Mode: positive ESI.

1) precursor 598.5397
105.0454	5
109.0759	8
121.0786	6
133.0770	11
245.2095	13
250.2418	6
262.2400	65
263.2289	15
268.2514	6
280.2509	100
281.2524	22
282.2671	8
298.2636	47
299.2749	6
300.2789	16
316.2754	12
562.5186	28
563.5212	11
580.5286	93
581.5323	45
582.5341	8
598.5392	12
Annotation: Neutral losses: H2O to 580.5286, 2 H2O to 562.5186. Low-mass fragments fit 109.0759 C6H9N2+. Eluted at 7.7 min.

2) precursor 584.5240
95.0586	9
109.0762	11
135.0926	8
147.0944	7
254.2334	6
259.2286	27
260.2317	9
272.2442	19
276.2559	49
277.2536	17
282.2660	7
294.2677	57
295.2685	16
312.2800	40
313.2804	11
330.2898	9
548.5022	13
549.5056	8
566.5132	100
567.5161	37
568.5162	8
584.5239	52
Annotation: Neutral losses: H2O to 566.5132, 2 H2O to 548.5022. Low-mass fragments fit 109.0762 C6H9N2+. Eluted at 7.7 min.

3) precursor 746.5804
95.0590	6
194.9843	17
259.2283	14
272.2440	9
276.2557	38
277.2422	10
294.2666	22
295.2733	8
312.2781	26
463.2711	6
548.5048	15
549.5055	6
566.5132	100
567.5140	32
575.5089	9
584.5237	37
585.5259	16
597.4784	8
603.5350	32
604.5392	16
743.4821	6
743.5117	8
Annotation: Likely the lipid HexCer 35:1;O4 (C41H79NO10, [M+H]+). Eluted at 6.9 min.
Peak formulas, by exact mass: 603.5350 C39H71O4+; 584.5237 C35H70NO5+; 566.5132 C35H68NO4+; 548.5048 C35H66NO3+; 259.2283 C18H29N+•

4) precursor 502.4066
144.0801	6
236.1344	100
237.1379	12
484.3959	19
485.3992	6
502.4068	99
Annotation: Neutral losses: H2O to 484.3959. Low-mass fragments fit 144.0801 C10H10N+. Eluted at 5.7 min.

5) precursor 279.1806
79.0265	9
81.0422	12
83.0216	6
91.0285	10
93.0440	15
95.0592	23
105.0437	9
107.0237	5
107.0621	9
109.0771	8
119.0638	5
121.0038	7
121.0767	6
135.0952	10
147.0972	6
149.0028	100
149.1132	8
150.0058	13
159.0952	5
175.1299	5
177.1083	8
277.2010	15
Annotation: Low-mass fragments fit 93.0440 C5H5N2+, 91.0285 C5H3N2+. Eluted at 5.3 min.

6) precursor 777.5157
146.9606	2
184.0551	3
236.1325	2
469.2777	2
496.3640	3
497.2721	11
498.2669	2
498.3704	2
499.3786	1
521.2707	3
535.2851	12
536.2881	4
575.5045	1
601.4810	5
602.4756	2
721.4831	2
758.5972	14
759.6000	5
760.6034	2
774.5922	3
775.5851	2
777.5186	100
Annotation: Neutral losses: C6H8O6 to 601.4810. Eluted at 7.5 min.

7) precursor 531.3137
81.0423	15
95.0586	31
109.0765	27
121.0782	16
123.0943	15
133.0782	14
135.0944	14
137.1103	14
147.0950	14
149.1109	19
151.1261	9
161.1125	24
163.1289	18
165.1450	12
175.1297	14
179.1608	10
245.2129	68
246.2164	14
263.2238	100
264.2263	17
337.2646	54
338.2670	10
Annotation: Low-mass fragments fit 109.0765 C6H9N2+. Eluted at 5.2 min.

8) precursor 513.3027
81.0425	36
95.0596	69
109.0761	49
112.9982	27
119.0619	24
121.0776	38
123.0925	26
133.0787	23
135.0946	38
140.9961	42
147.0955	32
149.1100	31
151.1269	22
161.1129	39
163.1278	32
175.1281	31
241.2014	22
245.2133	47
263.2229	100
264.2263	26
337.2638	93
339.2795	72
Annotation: Low-mass fragments fit 123.0925 C7H11N2+, 109.0761 C6H9N2+, 95.0596 C5H7N2+. Eluted at 5.1 min.

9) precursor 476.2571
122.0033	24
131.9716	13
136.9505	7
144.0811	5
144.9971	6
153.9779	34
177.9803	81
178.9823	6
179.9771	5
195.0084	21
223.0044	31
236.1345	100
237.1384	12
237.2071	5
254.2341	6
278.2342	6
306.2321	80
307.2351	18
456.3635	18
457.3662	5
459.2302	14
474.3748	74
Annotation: Neutral losses: NH3 to 459.2302. Low-mass fragments fit 144.0811 C10H10N+. Eluted at 5.3 min.

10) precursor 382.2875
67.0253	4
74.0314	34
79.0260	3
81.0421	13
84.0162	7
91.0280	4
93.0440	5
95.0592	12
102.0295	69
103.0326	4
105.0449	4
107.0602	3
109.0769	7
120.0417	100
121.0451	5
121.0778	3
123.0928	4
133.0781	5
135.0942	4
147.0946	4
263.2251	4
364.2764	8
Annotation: Low-mass fragments fit 109.0769 C6H9N2+, 93.0440 C5H5N2+. Eluted at 5.4 min.

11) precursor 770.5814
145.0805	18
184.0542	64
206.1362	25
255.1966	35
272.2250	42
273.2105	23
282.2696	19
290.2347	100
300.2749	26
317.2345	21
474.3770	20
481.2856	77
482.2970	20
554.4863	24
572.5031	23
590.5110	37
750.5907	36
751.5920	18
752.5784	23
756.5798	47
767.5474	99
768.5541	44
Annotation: Best ion formula, uncertain: C43H80NO10+. Eluted at 6.6 min.

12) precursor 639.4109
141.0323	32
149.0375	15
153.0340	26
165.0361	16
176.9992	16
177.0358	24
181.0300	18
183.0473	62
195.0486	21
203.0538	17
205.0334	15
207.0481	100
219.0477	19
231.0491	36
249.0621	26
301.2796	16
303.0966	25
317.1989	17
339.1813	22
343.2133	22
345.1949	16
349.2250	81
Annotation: Unassigned. Eluted at 5.2 min.

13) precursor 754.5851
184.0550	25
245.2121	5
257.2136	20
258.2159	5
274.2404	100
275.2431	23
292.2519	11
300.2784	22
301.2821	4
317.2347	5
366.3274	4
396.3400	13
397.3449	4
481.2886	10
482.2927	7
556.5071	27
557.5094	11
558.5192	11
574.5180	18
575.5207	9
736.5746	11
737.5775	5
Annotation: Neutral losses: H2O to 736.5746, C6H12O6 to 574.5180. Eluted at 7.2 min.

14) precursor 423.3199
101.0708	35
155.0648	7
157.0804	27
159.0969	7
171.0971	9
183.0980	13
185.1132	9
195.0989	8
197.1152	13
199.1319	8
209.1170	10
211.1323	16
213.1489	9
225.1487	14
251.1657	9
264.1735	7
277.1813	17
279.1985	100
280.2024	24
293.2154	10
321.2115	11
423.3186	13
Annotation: Low-mass fragments fit 101.0708 C4H9N2O+. Eluted at 6.2 min.

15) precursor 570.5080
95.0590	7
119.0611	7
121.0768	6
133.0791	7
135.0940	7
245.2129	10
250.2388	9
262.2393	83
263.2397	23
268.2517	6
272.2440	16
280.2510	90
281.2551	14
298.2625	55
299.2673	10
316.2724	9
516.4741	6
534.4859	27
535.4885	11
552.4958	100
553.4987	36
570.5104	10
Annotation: Best ion formula, uncertain: C34H68NO5+. Some main peaks are unassigned, so the spectrum may be mixed. Eluted at 7.2 min.

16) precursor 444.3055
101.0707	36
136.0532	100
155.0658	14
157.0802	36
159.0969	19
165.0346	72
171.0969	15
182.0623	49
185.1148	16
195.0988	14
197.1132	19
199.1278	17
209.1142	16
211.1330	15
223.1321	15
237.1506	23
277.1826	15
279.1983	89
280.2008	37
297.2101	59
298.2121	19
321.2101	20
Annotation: Low-mass fragments fit 101.0707 C4H9N2O+. Eluted at 5.5 min.

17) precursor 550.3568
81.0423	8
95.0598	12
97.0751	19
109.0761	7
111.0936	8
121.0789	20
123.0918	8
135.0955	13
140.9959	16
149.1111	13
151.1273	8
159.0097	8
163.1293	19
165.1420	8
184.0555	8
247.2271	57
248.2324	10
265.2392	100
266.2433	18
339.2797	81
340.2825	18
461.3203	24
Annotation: Low-mass fragments fit 123.0918 C7H11N2+, 109.0761 C6H9N2+, 95.0598 C5H7N2+. Eluted at 5.4 min.

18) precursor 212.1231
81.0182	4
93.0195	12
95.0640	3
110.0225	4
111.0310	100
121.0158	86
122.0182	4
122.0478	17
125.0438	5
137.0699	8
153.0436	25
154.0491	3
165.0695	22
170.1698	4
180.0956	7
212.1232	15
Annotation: Best ion formula, uncertain: C10H18N3S+. Some main peaks are unassigned, so the spectrum may be mixed. Eluted at 9.3 min.

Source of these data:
Study organism: Several mushrooms species
Mass spectrometer: impact HD
Study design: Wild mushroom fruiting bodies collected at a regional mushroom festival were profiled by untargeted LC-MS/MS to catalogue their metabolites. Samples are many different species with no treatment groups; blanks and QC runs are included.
Sample metadata: material: mushroom fruiting body tissue; extract: methanol; setting: wild collected, mushroom festival, rural
Study: Mount Pisgah Mushrooms 2019 Samples
Keywords: Mushrooms, Mount Pisgah
